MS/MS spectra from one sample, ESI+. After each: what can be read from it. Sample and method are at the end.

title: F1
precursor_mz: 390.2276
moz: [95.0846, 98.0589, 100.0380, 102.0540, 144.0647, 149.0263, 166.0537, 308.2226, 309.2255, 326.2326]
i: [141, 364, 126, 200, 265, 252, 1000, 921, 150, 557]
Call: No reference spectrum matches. Ranked ion formulas (unconfirmed): C19H36NO5S+ 0.66. Top candidate: [M+H]+ of C19H35NO5S. Under C19H36NO5S+: assigned ions: 326.2326 C18H32NO4+, 166.0537 C5H12NO3S+, 149.0263 C5H9O3S+, 144.0647 C6H10NO3+, 102.0540 C4H8NO2+, 100.0380 C4H6NO2+, 98.0589 C5H8NO+, 95.0846 C7H11+. Observed at 8.4 min.

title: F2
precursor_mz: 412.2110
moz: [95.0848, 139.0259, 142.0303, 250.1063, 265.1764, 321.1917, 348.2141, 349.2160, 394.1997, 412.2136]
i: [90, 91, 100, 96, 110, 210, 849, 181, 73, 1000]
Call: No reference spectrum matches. Ranked ion formulas (unconfirmed): C21H34NO5S+ 0.37. Observed at 8.4 min.

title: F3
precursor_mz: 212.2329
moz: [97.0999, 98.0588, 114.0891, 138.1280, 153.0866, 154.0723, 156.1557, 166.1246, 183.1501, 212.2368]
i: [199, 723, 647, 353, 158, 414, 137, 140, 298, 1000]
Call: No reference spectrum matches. Formula: undetermined. Observed at 8.5 min.

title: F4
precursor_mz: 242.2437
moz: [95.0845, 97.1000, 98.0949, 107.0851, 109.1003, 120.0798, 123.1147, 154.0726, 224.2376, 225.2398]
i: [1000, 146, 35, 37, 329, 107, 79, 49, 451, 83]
ann: ["C7H11+", "C7H13+", null, null, "C8H13+", null, "C9H15+", null, "C15H30N+ (loss of H2O)", null]
Call: C15H32NO+; most likely C15H31NO as [M+H]+. No structure assigned. This scan alone may not settle the call. (p = 0.74). Observed at 8.5 min.

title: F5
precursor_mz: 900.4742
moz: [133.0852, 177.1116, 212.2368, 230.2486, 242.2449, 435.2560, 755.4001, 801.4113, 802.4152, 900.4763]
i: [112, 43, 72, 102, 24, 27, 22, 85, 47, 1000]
ann: [null, null, "C14H30N+", "C14H32NO+", "C15H32NO+", null, null, null, null, "precursor"]
Call: Best ion formula, uncertain: C46H67N7NaO10+. This scan alone may not settle the call. (p = 0.70). Observed at 8.5 min.

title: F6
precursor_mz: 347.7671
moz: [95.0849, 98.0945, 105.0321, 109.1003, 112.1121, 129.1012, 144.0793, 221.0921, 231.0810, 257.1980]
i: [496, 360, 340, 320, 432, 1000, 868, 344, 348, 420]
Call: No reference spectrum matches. Formula: undetermined. By mass alone: 112.1121 C7H14N+, 98.0945 C6H12N+. Observed at 8.5 min.

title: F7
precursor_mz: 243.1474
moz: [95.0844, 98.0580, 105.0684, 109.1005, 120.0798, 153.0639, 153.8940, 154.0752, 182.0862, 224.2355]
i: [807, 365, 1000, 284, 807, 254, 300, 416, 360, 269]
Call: Best ion formula, uncertain: C15H19N2O+. This scan alone may not settle the call. Some main peaks are unassigned, so the spectrum may be mixed. Observed at 8.6 min.

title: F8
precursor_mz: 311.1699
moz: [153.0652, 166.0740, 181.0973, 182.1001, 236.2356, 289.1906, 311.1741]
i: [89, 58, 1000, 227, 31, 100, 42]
ann: ["C7H9N2O2+", null, "C9H13N2O2+", null, null, null, "precursor"]
Call: Best ion formula, uncertain: C19H23N2O2+. This scan alone may not settle the call. (p = 0.68). Observed at 8.7 min.

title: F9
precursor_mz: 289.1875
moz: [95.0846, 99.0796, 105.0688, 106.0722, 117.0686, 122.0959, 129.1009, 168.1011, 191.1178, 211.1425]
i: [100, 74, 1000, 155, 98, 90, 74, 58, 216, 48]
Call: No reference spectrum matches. Ranked ion formulas (unconfirmed): C17H25N2O2+ 0.49. Observed at 8.7 min.

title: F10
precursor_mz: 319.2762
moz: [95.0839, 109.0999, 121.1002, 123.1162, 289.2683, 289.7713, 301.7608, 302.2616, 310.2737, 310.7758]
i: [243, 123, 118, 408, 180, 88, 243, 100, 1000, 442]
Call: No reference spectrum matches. Formula: undetermined. Losses from the precursor: CH2O to 289.2683. Observed at 8.7 min.

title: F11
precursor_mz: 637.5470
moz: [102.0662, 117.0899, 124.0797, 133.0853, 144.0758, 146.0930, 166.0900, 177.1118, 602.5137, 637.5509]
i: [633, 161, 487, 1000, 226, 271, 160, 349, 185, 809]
ann: [null, "C6H13O2+", null, null, null, null, null, null, "C38H68NO4+ (loss of H2O + NH3)", "precursor"]
Call: Best ion formula, uncertain: C38H73N2O5+. (p = 0.55). Observed at 8.8 min.

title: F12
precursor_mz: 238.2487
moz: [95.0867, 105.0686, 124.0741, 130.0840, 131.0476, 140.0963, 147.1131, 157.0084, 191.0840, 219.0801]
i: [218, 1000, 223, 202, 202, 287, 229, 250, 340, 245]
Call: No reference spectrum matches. Formula: undetermined. Observed at 8.8 min.

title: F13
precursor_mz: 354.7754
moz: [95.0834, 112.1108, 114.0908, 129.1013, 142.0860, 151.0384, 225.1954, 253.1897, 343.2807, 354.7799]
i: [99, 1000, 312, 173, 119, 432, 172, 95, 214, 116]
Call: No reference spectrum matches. Formula: undetermined. By mass alone: 112.1108 C7H14N+. Observed at 8.8 min.

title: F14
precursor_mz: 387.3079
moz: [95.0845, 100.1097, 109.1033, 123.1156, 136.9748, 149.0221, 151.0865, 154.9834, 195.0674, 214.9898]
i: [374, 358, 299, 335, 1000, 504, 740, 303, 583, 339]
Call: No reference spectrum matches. Formula: undetermined. By mass alone: 100.1097 C6H14N+. Observed at 8.8 min.

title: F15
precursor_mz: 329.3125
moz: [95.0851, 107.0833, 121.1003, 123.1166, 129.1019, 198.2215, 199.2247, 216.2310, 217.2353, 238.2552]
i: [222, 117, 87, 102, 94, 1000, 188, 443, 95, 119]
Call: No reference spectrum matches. Ranked ion formulas (unconfirmed): C19H41N2O2+ 0.73. Top candidate: [M+H]+ of C19H40N2O2. Under C19H41N2O2+: main product ions: 216.2310 C13H30NO+, 198.2215 C13H28N+, 129.1019 C6H13N2O+, 123.1166 C9H15+, 121.1003 C9H13+, 107.0833 C8H11+, 95.0851 C7H11+. Observed at 8.8 min.

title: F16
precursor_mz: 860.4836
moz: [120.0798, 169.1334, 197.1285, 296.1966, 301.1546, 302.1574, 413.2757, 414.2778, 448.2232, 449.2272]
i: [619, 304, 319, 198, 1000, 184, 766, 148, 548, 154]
ann: ["C8H10N+", "C9H17N2O+", "C10H17N2O2+", null, null, null, null, null, null, null]
Call: [M+H]+ of C46H65N7O9; a weak lead is xentrivalpeptide A, CC(C)C(NC(=O)Cc1ccccc1)C(=O)NC1C(=O)NC(Cc2ccccc2)C(=O)N2CCCC2C(=O)NC(C(C)C)C(=O)NC(C(C)C)C(=O)NC(C(C)C)C(=O)OC1C or something close to it. (p = 0.59). Observed at 8.9 min.
Candidates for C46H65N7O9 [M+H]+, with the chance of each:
0.14 xentrivalpeptide A, CC(C)C(NC(=O)Cc1ccccc1)C(=O)NC1C(=O)NC(Cc2ccccc2)C(=O)N2CCCC2C(=O)NC(C(C)C)C(=O)NC(C(C)C)C(=O)NC(C(C)C)C(=O)OC1C
0.86 other

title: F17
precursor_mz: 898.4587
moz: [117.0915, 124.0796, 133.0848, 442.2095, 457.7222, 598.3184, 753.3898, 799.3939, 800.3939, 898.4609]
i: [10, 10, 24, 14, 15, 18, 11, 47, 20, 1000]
ann: ["C6H13O2+", null, null, null, null, null, null, null, null, null]
Call: C46H65N7NaO10+; most likely C46H65N7O10 as [M+Na]+. No structure assigned. This ion alone may not settle the call. (p = 0.78). Observed at 8.9 min.

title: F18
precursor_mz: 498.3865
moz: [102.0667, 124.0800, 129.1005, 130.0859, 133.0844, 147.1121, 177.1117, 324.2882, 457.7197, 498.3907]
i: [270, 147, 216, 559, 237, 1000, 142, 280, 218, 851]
ann: ["C3H8N3O+", null, "C6H13N2O+", "C6H12NO2+", null, "C6H15N2O2+", null, "C20H38NO2+", null, "precursor"]
Call: Best ion formula, uncertain: C27H52N3O5+. (p = 0.68). Observed at 8.9 min.

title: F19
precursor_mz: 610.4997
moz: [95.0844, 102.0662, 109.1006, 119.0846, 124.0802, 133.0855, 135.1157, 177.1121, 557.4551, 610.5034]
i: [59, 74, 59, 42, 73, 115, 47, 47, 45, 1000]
ann: ["C7H11+", null, "C8H13+", "C9H11+", null, null, "C10H15+", null, "C36H61O4+ (loss of 2 H2O + NH3)", "precursor"]
Call: C36H68NO6+; most likely C36H64O6 as [M+NH4]+. No structure assigned. (p = 0.79). Observed at 8.9 min.

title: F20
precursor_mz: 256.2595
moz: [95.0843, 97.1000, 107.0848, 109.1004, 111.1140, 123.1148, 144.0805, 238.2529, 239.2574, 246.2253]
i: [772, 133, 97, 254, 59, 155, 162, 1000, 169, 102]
ann: ["C7H11+", "C7H13+", "C8H11+", "C8H13+", null, "C9H15+", null, "C16H32N+ (loss of H2O)", null, null]
Call: Best ion formula, uncertain: C16H34NO+. This scan alone may not settle the call. (p = 0.75). Observed at 8.9 min.

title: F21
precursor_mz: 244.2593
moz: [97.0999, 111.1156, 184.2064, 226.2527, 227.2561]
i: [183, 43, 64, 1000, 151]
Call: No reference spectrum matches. Ranked ion formulas (unconfirmed): C15H34NO+ 0.77. Top candidate: [M+H]+ of C15H33NO. Under C15H34NO+: assigned ions: 226.2527 C15H32N+, 184.2064 C12H26N+, 111.1156 C8H15+, 97.0999 C7H13+. Observed at 9.1 min.

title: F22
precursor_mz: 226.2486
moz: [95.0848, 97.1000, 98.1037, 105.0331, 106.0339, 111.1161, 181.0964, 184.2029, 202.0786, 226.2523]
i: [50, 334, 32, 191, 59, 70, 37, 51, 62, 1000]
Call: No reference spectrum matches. Formula: undetermined. Losses from the precursor: C3H6 to 184.2029. Observed at 9.1 min.

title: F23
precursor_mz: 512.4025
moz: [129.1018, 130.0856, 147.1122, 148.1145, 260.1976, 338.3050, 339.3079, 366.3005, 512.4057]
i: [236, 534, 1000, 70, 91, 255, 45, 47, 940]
ann: ["C6H13N2O+", "C6H12NO2+", "C6H15N2O2+", null, null, "C21H40NO2+", null, "C22H40NO3+", "precursor"]
Call: C28H54N3O5+; most likely C28H53N3O5 as [M+H]+. No structure assigned. (p = 0.83). Observed at 9.1 min.

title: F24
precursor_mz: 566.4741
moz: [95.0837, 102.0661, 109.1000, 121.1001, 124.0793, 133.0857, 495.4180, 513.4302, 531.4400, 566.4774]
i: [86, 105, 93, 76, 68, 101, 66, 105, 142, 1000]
ann: ["C7H11+", null, "C8H13+", "C9H13+", null, null, "C34H55O2+ (loss of H9NO3)", "C34H57O3+ (loss of 2 H2O + NH3)", "C34H59O4+ (loss of H2O + NH3)", "precursor"]
Call: C34H64NO5+; most likely C34H60O5 as [M+NH4]+. No structure assigned. (p = 0.78). Observed at 9.1 min.

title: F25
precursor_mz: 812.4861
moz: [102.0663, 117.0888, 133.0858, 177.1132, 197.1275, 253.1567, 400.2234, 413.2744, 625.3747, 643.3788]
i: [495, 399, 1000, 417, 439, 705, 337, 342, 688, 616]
ann: ["C3H8N3O+", null, null, null, "C10H17N2O2+", "C18H21O+", null, null, null, null]
Call: Best ion formula, uncertain: C42H66N7O9+. (p = 0.81). Observed at 9.1 min.
Candidates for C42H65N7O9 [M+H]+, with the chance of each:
0.37 Xentrivalpeptide D, CCCC(=O)NC(C(=O)NC1C(=O)NC(Cc2ccccc2)C(=O)N2CCCC2C(=O)NC(C(C)C)C(=O)NC(C(C)C)C(=O)NC(C(C)C)C(=O)OC1C)C(C)C
0.63 other

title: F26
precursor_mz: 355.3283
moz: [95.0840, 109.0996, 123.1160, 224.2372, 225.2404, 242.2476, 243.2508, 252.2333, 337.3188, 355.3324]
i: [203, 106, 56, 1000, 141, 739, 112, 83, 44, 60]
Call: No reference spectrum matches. Ranked ion formulas (unconfirmed): C21H43N2O2+ 0.89. Top candidate: [M+H]+ of C21H42N2O2. Under C21H43N2O2+: main product ions: 337.3188 C21H41N2O+, 252.2333 C16H30NO+, 242.2476 C15H32NO+, 224.2372 C15H30N+, 123.1160 C9H15+, 109.0996 C8H13+, 95.0840 C7H11+. Observed at 9.2 min.

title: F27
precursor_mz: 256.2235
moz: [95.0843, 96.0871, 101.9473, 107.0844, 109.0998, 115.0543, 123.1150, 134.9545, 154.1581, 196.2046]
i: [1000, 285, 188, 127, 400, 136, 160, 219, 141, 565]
ann: ["C7H11+", null, null, "C8H11+", "C8H13+", null, "C9H15+", null, "C10H20N+", "C13H26N+ (loss of C2H4O2)"]
Call: Best ion formula, uncertain: C15H30NO2+. (p = 0.83). Observed at 9.2 min.

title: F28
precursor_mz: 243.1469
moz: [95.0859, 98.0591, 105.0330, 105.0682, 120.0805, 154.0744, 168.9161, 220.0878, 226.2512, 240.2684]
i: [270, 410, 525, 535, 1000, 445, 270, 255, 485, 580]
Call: The ion is C15H19N2O+. This scan alone may not settle the call. Some main peaks are unassigned, so the spectrum may be mixed. Observed at 9.3 min.

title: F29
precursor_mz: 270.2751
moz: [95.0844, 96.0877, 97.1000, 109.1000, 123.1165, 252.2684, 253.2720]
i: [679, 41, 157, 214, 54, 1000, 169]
ann: ["C7H11+", null, "C7H13+", "C8H13+", "C9H15+", "C17H34N+ (loss of H2O)", null]
Call: Best ion formula, uncertain: C17H36NO+. This scan alone may not settle the call. (p = 0.66). Observed at 9.4 min.

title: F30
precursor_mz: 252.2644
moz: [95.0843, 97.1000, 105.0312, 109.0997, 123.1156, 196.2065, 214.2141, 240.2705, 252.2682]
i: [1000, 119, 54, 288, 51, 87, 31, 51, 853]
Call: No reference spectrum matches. Ranked ion formulas (unconfirmed): C17H34N+ 0.39. By mass alone: 97.1000 C7H13+. Observed at 9.4 min.

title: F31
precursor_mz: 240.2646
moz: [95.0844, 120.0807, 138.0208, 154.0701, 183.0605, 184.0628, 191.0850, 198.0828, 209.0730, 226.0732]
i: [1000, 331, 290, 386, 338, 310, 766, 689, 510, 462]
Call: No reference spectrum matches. Formula: undetermined. Observed at 9.4 min.

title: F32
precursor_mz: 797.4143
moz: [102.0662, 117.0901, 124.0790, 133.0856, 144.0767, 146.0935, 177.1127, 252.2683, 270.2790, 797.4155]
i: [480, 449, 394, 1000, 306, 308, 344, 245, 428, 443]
ann: ["C3H8N3O+", "C6H13O2+", null, null, null, "C8H13NNa+", null, "C17H34N+", "C17H36NO+", "precursor"]
Call: Best ion formula, uncertain: C42H58N6NaO8+. This ion alone may not settle the call. (p = 0.64). Observed at 9.4 min.

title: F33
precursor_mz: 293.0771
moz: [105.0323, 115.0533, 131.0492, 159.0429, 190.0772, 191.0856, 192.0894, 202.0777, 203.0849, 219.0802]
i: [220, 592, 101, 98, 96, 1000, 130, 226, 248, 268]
ann: ["C7H5O+", "C9H7+", "C9H7O+", "C10H7O2+", null, "C15H11+", null, null, "C16H11+ (loss of C2H2O4)", "C16H11O+ (loss of C2H2O3)"]
Call: C18H13O4+; most likely C18H12O4 as [M+H]+. No structure assigned. This scan alone may not settle the call. (p = 0.77). Observed at 9.5 min.
Candidates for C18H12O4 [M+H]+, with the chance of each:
0.13 O=C1OC(=O)C2C1C1OC2(c2ccccc2)c2ccccc21
0.11 Ralfuranone I, O=C(O)C1=C(c2ccccc2)C(=Cc2ccccc2)C(=O)O1
0.03 3,6-diphenylcyclohexane-1,2,4,5-tetrone, O=C1C(=O)C(c2ccccc2)C(=O)C(=O)C1c1ccccc1
0.73 other

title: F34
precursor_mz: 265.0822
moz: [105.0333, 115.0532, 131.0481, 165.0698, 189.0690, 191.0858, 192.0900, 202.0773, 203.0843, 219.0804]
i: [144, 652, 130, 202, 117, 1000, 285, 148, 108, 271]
ann: ["C7H5O+", "C9H7+", "C9H7O+", "C13H9+", "C15H9+ (loss of C2H4O3)", "C15H11+ (loss of C2H2O3)", null, null, "C16H11+ (loss of CH2O3)", "C16H11O+ (loss of CH2O2)"]
Call: C17H13O3+; most likely C17H12O3 as [M+H]+. No structure assigned. (p = 0.85). Observed at 9.5 min.
Candidates, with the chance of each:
0.05 Ralfuranone J, O=C1OC(O)C(c2ccccc2)=C1C(O)c1ccccc1 as [M+H-H2O]+
0.04 O=C1OC(=O)C(c2ccccc2)=C1Cc1ccccc1 as [M+H]+
0.03 4,5-diphenylfuran-3-carboxylic acid, O=C(O)c1coc(-c2ccccc2)c1-c1ccccc1 as [M+H]+
0.88 other

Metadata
Species: Photorhabdus or Xenorhabdus
Acquired on: impact
Preparation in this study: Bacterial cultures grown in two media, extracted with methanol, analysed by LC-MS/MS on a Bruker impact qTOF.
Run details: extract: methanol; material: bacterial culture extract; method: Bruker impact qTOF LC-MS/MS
Dataset: PhotoXeno Thai screen
